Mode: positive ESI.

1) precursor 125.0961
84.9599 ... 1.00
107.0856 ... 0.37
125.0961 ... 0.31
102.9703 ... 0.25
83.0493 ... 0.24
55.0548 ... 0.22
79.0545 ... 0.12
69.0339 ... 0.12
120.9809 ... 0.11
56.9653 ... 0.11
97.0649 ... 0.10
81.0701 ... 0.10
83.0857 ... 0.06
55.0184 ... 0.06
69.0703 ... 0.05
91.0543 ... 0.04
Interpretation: Neutral losses: H2O to 107.0856, C3H6 to 83.0493, C2H6O to 79.0545, C4H8 to 69.0339. Ion formula probably C8H13O+. May be an in-source fragment. Much of the strong signal is not assigned to this ion. RT = 0.8 min

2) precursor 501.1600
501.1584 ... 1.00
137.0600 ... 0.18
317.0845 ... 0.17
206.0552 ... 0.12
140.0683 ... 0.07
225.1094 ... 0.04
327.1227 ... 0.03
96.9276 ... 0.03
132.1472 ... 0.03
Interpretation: Fragments: 327.1227 C19H19O5+, 317.0845 C11H18NaO9+, 225.1094 C10H18NaO4+, 137.0600 C8H9O2+. [M+Na]+ of C20H30O13; a weak lead is Kelampayoside A, COc1cc(OC2OC(COC3OCC(O)(CO)C3O)C(O)C(O)C2O)cc(OC)c1OC or something close to it. Estimated probability 0.60. RT = 0.8 min.
Possible structures for C20H30O13 [M+Na]+ (probability): Kelampayoside A, COc1cc(OC2OC(COC3OCC(O)(CO)C3O)C(O)C(O)C2O)cc(OC)c1OC, p=0.13; COc1cc(OC2OC(COC3OCC(O)C(O)C3O)C(O)C(O)C2O)cc(OC)c1OC, p=0.04; not listed, p=0.83

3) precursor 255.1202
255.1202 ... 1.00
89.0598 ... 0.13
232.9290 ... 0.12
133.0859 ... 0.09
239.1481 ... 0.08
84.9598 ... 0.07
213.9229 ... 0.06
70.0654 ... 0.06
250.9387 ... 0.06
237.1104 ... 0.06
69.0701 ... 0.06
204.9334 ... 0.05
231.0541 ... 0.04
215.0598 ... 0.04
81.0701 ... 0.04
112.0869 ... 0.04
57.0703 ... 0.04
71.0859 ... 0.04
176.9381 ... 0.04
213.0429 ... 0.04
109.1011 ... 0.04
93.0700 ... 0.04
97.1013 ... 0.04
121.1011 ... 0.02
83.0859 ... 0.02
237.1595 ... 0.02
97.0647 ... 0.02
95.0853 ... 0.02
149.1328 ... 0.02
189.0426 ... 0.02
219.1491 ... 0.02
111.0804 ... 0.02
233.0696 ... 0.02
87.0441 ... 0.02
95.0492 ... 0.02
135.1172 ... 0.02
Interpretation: Neutral losses: H2O to 237.1104. Fragments with one fitting formula: 112.0869 C5H10N3+, 109.1011 C8H13+, 89.0598 C4H9O2+, 81.0701 C6H9+, 71.0859 C5H11+, 70.0654 C4H8N+, 69.0701 C5H9+, 57.0703 C4H9+. Commonly read as 89.0598 (polyethylene glycol unit), 70.0654 (proline immonium), though other structures fit. Formula: undetermined. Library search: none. RT = 0.8 min

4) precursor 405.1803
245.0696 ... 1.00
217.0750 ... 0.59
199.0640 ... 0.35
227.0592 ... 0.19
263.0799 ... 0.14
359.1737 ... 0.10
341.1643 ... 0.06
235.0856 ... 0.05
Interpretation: Neutral losses: CH2O2 to 359.1737. Tentative formulas, best first: C16H29N4O6S+ (95% of fragment height). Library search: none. RT = 0.9 min

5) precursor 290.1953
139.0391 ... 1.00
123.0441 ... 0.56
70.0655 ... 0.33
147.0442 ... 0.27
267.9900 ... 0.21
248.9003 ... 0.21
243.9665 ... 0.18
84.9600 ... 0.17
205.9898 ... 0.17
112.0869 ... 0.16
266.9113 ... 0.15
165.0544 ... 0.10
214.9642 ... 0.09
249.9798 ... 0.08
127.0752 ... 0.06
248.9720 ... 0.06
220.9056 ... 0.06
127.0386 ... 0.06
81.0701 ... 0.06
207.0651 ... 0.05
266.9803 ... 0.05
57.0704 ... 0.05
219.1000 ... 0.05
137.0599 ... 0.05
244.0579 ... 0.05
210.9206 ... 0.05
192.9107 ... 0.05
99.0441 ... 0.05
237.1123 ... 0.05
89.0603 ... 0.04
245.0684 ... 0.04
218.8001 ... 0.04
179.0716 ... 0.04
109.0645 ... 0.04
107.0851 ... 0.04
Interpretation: Ion formula probably C14H28NO5+. A better scan would help confirm this. Estimated probability 0.77. RT = 0.7 min

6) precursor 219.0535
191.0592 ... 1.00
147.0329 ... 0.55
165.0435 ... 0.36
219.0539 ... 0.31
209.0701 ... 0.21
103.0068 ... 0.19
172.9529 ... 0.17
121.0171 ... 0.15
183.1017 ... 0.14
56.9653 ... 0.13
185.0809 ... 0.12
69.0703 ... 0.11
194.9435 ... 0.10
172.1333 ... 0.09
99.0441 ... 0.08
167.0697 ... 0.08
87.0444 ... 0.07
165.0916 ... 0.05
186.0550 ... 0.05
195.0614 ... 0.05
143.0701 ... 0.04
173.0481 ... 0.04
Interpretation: Reads as calcium adduct ion (CaC8H14NO2Na+). Estimated probability 0.56. RT = 0.8 min

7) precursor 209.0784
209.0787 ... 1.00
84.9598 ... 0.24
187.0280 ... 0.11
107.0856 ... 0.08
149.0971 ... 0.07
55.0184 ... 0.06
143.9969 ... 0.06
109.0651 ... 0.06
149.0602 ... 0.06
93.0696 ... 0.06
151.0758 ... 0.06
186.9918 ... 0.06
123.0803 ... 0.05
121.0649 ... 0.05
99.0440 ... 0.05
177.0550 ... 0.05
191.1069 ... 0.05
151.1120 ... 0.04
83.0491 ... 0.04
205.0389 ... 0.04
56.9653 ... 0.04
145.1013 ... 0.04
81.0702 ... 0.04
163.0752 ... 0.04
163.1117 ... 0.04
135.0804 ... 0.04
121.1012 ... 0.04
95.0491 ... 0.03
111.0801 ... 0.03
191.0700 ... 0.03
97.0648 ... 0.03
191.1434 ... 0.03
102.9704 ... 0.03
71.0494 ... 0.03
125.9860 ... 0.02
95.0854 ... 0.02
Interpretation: The ion is C9H14NaO4+. This ion alone may not settle the call. RT = 0.8 min

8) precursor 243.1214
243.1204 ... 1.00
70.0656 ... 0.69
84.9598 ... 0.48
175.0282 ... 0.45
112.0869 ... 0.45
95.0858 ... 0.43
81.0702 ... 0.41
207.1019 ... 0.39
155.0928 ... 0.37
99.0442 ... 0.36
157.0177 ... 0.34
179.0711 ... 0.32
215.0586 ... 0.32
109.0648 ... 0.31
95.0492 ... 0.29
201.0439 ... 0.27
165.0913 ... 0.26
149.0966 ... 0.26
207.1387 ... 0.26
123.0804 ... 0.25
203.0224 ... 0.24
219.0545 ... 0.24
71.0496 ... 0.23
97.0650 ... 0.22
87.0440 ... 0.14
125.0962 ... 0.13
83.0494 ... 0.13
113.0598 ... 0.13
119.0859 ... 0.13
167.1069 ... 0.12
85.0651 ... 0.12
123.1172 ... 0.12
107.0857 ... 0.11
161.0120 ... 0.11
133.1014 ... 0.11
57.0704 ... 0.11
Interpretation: Fragments with one fitting formula: 149.0966 C10H13O+, 112.0869 C5H10N3+, 109.0648 C7H9O+, 99.0442 C5H7O2+, 95.0858 C7H11+, 95.0492 C6H7O+, 81.0702 C6H9+, 70.0656 C4H8N+. Commonly read as 70.0656 (proline immonium), though other structures fit. Formula: undetermined. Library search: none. RT = 0.7 min

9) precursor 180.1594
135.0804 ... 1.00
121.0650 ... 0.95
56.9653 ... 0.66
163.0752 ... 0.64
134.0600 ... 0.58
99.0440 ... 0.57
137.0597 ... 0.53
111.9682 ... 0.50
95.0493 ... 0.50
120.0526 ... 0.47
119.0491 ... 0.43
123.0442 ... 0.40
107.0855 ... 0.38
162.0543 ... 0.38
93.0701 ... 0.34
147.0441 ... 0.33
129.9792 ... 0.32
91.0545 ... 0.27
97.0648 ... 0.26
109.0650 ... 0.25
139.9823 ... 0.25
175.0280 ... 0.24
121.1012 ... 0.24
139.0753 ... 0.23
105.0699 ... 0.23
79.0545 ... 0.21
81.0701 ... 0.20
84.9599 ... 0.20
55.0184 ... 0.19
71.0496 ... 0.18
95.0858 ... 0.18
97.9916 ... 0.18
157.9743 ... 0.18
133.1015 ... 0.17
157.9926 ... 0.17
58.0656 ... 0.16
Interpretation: Ion formula probably C8H22NO3+. This ion alone may not settle the call. Much of the strong signal is not assigned to this ion. RT = 0.7 min

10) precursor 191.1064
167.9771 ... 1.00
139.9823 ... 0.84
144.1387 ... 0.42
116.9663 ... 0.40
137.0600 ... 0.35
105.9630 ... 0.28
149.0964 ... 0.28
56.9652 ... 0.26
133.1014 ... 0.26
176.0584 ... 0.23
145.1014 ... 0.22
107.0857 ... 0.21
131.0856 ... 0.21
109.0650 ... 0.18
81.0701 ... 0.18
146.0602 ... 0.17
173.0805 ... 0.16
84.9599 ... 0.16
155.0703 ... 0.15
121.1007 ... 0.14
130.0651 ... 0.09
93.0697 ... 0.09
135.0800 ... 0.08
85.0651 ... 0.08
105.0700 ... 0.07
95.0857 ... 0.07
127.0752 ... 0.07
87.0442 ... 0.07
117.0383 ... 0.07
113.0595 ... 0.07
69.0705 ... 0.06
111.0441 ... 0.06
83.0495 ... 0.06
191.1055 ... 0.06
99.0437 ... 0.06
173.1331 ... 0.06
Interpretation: Neutral losses: C2H2O to 149.0964, CH2O2 to 145.1014, C2H4O2 to 131.0856. The ion is C12H15O2+. A better scan would help confirm this. Much of the strong signal is not assigned to this ion. RT = 0.8 min

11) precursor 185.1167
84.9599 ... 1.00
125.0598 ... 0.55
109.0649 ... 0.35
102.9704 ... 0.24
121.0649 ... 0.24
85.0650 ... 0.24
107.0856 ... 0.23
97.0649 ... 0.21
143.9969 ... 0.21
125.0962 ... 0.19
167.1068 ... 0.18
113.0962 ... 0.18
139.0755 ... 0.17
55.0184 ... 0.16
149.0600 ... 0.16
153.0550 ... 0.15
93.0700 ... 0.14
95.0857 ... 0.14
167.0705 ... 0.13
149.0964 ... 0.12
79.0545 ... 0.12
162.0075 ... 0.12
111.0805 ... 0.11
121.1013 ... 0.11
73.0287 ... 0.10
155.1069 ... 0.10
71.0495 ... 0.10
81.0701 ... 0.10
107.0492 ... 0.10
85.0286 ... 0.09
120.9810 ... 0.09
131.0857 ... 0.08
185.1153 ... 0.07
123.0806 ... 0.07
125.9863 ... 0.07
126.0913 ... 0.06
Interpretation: Neutral losses: H2O to 167.1068, CH2O to 155.1069, 2 H2O to 149.0964, C2H6O to 139.0755. Main product ions: 125.0598 C7H9O2+, 109.0649 C7H9O+. C10H17O3+; most likely C10H16O3 as [M+H]+. No structure assigned. Estimated probability 0.84. RT = 0.8 min

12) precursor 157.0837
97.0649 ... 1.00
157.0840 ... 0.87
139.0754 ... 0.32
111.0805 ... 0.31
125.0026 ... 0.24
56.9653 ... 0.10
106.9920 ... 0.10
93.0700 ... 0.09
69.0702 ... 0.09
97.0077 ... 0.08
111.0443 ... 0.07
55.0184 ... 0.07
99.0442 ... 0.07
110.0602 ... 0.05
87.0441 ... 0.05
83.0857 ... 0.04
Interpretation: Ion formula probably C6H14NaO3+. A better scan would help confirm this. Estimated probability 0.81. RT = 0.8 min

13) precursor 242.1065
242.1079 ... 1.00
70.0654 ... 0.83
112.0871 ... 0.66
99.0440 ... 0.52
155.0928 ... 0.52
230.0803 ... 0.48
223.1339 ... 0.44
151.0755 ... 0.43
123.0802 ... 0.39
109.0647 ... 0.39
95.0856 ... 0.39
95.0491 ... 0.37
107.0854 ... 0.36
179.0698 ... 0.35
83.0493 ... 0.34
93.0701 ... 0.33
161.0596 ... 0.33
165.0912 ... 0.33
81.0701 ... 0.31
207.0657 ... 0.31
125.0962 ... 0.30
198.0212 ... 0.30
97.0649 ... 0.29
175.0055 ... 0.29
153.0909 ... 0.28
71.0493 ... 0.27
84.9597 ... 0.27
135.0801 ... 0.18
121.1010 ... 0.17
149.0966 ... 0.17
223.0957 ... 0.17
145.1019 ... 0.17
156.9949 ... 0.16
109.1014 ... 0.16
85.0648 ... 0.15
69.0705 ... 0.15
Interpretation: Fragments with one fitting formula: 107.0854 C8H11+, 97.0649 C6H9O+, 95.0856 C7H11+, 93.0701 C7H9+, 83.0493 C5H7O+, 81.0701 C6H9+, 71.0493 C4H7O+, 70.0654 C4H8N+. Commonly read as 70.0654 (proline immonium), though other structures fit. Formula: undetermined. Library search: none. RT = 0.8 min

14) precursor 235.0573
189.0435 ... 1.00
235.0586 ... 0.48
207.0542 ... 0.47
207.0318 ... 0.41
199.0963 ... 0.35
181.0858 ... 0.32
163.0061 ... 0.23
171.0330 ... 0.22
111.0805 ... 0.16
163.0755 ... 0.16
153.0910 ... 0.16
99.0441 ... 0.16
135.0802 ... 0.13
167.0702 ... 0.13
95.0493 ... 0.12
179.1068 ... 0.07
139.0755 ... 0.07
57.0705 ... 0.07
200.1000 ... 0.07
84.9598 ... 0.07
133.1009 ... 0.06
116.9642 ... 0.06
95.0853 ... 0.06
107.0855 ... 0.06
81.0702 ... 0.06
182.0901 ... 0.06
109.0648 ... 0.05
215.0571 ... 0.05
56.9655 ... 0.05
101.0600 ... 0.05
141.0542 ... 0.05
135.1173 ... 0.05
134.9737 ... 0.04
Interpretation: Ion formula probably C10H12NaO5+. A better scan would help confirm this. Much of the strong signal is not assigned to this ion. RT = 0.8 min

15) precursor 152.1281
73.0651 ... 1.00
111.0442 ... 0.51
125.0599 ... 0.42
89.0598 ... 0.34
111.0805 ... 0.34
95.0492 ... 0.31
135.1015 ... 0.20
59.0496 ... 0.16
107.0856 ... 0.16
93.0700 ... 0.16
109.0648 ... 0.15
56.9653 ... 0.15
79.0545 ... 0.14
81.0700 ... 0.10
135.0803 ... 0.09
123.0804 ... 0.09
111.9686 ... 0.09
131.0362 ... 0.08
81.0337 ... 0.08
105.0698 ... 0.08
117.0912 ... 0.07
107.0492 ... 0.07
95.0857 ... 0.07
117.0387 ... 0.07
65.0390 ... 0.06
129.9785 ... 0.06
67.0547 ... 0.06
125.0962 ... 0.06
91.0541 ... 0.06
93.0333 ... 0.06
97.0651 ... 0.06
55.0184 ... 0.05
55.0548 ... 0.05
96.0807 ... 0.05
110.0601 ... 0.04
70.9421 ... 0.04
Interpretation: Neutral losses: NH3 to 135.1015. Assigned ions: 135.1015 C6H15O3+, 117.0912 C6H13O2+, 89.0598 C4H9O2+, 81.0700 C6H9+, 73.0651 C4H9O+, 59.0496 C3H7O+. Tentatively 2-(2-Ethoxyethoxy)ethanol, CCOCCOCCO (C6H14O3, [M+NH4]+). RT = 0.7 min

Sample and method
Sample origin: Homo sapiens
MS platform: Q Exactive
Material: anal region
Clinical group: healthy
Extract: ethanol-water (9:1)
Method: C18 positive ESI, Q Exactive
Project: Amerindians UrbanizationGradient
